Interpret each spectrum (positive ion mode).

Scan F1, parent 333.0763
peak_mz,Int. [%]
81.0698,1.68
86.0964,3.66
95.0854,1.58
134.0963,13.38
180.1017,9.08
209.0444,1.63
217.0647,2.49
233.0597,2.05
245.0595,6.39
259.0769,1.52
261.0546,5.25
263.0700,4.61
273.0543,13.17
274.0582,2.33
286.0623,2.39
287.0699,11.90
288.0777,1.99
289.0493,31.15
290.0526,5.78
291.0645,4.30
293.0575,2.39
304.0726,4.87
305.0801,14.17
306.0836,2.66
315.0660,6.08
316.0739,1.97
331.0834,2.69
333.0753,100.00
Losses from the precursor: H2O to 315.0660, CO to 305.0801, CH2O2 to 287.0699, C2H4O2 to 273.0543. Fragments with one fitting formula: 134.0963 C9H12N+, 95.0854 C7H11+, 86.0964 C5H12N+, 81.0698 C6H9+. Ranked ion formulas (unconfirmed): C12H17N2O7S+ (score 0.13, explains 86%). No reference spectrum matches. tR 268 s.

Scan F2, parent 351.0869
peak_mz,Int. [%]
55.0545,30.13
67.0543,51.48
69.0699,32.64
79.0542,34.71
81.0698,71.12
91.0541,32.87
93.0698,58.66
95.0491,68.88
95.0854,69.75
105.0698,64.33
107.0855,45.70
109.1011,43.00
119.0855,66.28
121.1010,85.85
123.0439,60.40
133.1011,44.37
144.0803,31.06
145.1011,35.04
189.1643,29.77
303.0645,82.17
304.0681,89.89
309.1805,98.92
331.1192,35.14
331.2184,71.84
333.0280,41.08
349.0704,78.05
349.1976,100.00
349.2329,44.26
The ion is C20H15O6+. A better scan would help confirm this. tR 269 s.

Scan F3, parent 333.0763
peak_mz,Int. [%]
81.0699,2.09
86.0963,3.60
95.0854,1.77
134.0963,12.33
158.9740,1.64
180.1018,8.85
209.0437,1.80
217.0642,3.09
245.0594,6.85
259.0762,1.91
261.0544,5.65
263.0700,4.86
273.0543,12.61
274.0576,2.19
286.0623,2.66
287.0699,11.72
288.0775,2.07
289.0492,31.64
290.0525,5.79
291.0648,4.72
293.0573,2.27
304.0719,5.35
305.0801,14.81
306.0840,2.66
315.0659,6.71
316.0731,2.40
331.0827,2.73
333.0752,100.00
Losses from the precursor: H2O to 315.0659, CO to 305.0801, CH2O2 to 287.0699, C2H4O2 to 273.0543. Fragments with one fitting formula: 134.0963 C9H12N+, 95.0854 C7H11+, 86.0963 C5H12N+, 81.0699 C6H9+. Ranked ion formulas (unconfirmed): C12H17N2O7S+ (score 0.11, explains 89%). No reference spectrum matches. tR 269 s.

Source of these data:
Instrument: Q Exactive
Preparation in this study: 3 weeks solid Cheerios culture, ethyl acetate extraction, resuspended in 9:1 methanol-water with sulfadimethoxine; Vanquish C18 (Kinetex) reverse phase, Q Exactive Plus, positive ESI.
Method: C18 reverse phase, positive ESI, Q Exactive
Run type: pooled QC
Dataset: Chemical and Genetic Fungal Diversity
Keywords: LCMS, ALTERNARIA
